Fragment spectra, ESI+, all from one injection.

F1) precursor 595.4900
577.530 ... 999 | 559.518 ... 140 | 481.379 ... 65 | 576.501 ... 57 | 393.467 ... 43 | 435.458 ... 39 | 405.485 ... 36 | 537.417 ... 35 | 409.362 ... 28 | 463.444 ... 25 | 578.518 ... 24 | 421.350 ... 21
Best ion formula, uncertain: C36H67O6+. A better scan would help confirm this. Some main peaks are unassigned, so the spectrum may be mixed. tR 8.5 min.

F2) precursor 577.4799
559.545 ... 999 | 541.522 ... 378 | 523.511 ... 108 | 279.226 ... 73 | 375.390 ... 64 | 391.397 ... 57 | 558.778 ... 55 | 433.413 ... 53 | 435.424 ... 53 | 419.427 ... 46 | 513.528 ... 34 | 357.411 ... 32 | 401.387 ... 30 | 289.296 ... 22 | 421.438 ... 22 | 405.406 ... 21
Composition C36H65O5+; not identified further. A better scan would help confirm this. Some main peaks are unassigned, so the spectrum may be mixed. tR 8.7 min.

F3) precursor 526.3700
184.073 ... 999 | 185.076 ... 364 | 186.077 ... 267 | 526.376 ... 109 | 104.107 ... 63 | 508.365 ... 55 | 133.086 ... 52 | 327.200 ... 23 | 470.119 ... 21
Small ions: 133.086 C6H13O3+, 104.107 C5H14NO+. tR 8.7 min.

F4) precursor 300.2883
300.289 ... 999 (C18H38NO2+ precursor) | 283.263 ... 910 (C18H35O2+) | 282.279 ... 263 (C18H36NO+) | 95.085 ... 108 (C7H11+) | 239.236 ... 94 (C16H31O+) | 109.101 ... 81 (C8H13+) | 123.117 ... 46 (C9H15+) | 97.101 ... 37 (C7H13+) | 137.132 ... 26
Likely Palmitoylethanolamide, CCCCCCCCCCCCCCCC(=O)NCCO or a close isomer (C18H37NO2, [M+H]+). Class: Organonitrogen compounds. (p = 0.74). tR 8.7 min.
Chance of each structure for C18H37NO2 [M+H]+: 0.74 Palmitoylethanolamide, CCCCCCCCCCCCCCCC(=O)NCCO; 0.04 2-aminoethyl hexadecanoate, CCCCCCCCCCCCCCCC(=O)OCCN; 0.22 none of these

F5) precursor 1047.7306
524.370 ... 999 | 184.073 ... 942 (C5H15NO4P+) | 104.107 ... 553 (C5H14NO+) | 525.373 ... 313 | 506.360 ... 175 (C26H53NO6P+) | 507.363 ... 53 | 185.077 ... 46 | 258.110 ... 34 | 526.378 ... 28 | 125.000 ... 26 | 105.110 ... 26 | 341.305 ... 26
Composition C52H109N2O14P2+; not identified further. (p = 0.99). tR 8.9 min.

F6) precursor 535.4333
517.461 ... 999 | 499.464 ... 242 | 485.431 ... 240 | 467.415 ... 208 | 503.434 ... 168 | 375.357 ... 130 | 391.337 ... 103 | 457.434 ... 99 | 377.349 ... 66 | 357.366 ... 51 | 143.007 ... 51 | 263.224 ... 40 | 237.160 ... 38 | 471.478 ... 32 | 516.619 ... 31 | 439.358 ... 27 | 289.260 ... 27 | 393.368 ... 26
Best ion formula, uncertain: C33H59O5+. A better scan would help confirm this. Some main peaks are unassigned, so the spectrum may be mixed. tR 9.4 min.

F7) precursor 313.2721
313.273 ... 999 (C19H37O3+ precursor) | 257.247 ... 118 (C16H33O2+) | 95.085 ... 90 (C7H11+) | 109.101 ... 62 (C8H13+) | 239.236 ... 45 (C16H31O+) | 181.083 ... 40 | 123.116 ... 33 (C9H15+) | 97.101 ... 31 (C7H13+) | 183.062 ... 19 | 137.132 ... 18 (C10H17+) | 103.075 ... 14 (C5H11O2+) | 271.165 ... 11 | 111.116 ... 9 (C8H15+) | 221.226 ... 9 (C16H29+) | 295.114 ... 8 | 151.148 ... 7 (C11H19+) | 195.099 ... 7 | 123.041 ... 6
Probably MG 16:0, C19H38O4, as [M+H-H2O]+. (p = 0.72). tR 9.5 min.

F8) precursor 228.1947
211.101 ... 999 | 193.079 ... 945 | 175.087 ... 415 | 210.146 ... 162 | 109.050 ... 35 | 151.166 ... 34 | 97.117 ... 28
Best ion formula, uncertain: C13H26NO2+. A better scan would help confirm this. Some main peaks are unassigned, so the spectrum may be mixed. tR 9.6 min.

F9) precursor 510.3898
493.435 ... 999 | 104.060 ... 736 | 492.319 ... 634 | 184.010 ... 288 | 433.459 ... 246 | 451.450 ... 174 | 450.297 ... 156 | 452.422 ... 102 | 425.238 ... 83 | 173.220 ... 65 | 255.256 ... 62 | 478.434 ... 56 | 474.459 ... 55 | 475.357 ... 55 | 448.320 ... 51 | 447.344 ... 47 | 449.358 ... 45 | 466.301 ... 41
Best ion formula, uncertain: C26H57NO6P+. A better scan would help confirm this. Some main peaks are unassigned, so the spectrum may be mixed. tR 9.8 min.

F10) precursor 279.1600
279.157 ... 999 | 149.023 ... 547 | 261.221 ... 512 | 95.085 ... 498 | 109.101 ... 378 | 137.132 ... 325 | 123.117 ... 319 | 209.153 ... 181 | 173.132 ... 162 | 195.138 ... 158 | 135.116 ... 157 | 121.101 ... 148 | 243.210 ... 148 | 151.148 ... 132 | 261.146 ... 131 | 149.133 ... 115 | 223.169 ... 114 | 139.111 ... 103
Small ions: 173.132 C13H17+, 151.148 C11H19+, 139.111 C9H15O+, 137.132 C10H17+, 135.116 C10H15+, 123.117 C9H15+, 121.101 C9H13+, 109.101 C8H13+, 95.085 C7H11+. tR 9.8 min.

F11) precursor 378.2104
97.064 ... 999 (C6H9O+) | 123.081 ... 682 (C8H11O+) | 99.044 ... 667 (C5H7O2+) | 360.284 ... 576 | 115.075 ... 515 (C6H11O2+) | 95.085 ... 481 (C7H11+) | 113.059 ... 476 (C6H9O2+) | 109.100 ... 475 (C8H13+) | 319.193 ... 424 | 142.100 ... 396 | 352.920 ... 387 | 330.180 ... 372
Best ion formula, uncertain: C17H32NO8+. A better scan would help confirm this. (p = 0.74). tR 9.9 min.

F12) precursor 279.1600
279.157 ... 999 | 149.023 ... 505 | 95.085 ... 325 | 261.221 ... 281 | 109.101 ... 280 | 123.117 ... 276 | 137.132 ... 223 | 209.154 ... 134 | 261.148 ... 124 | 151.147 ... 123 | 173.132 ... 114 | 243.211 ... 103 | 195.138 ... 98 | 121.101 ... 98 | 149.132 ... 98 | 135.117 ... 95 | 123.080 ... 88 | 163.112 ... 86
Small ions: 173.132 C13H17+, 163.112 C11H15O+, 151.147 C11H19+, 149.132 C11H17+, 137.132 C10H17+, 135.117 C10H15+, 123.117 C9H15+, 123.080 C8H11O+, 121.101 C9H13+, 109.101 C8H13+, 95.085 C7H11+. tR 10.0 min.

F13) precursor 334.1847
97.064 ... 999 (C6H9O+) | 115.075 ... 751 (C6H11O2+) | 101.059 ... 716 (C5H9O2+) | 99.044 ... 702 (C5H7O2+) | 131.070 ... 577 (C6H11O3+) | 113.059 ... 533 (C6H9O2+) | 169.085 ... 472 (C9H13O3+) | 316.190 ... 354 | 109.065 ... 333 (C7H9O+) | 95.085 ... 281 (C7H11+) | 123.081 ... 274 (C8H11O+) | 111.079 ... 262 (C7H11O+) | 111.044 ... 210 (C6H7O2+) | 149.059 ... 207 (C9H9O2+) | 121.100 ... 205 (C9H13+) | 316.229 ... 199 | 123.117 ... 197 (C9H15+) | 135.117 ... 172 (C10H15+)
Best ion formula, uncertain: C15H28NO7+. This spectrum alone may not be enough to confirm it. (p = 0.81). tR 10.1 min.

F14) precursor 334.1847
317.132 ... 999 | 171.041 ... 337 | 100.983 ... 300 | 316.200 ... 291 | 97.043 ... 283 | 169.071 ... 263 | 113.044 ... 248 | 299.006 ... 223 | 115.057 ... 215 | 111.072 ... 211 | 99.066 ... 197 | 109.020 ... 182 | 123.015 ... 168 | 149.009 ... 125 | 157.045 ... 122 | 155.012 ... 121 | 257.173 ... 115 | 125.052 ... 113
Small ions: 99.066 C3H7N4+. tR 10.2 min.

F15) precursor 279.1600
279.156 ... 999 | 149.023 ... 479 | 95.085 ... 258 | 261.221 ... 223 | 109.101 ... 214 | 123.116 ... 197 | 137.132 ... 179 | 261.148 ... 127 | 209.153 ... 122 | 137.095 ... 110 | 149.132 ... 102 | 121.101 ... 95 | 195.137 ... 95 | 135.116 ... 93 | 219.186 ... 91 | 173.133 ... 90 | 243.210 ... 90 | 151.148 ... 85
Small ions: 173.133 C13H17+, 151.148 C11H19+, 149.132 C11H17+, 137.132 C10H17+, 137.095 C9H13O+, 135.116 C10H15+, 123.116 C9H15+, 121.101 C9H13+, 109.101 C8H13+, 95.085 C7H11+. tR 10.2 min.

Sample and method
Species: Homo sapiens
MS platform: LTQ Velos ETD
This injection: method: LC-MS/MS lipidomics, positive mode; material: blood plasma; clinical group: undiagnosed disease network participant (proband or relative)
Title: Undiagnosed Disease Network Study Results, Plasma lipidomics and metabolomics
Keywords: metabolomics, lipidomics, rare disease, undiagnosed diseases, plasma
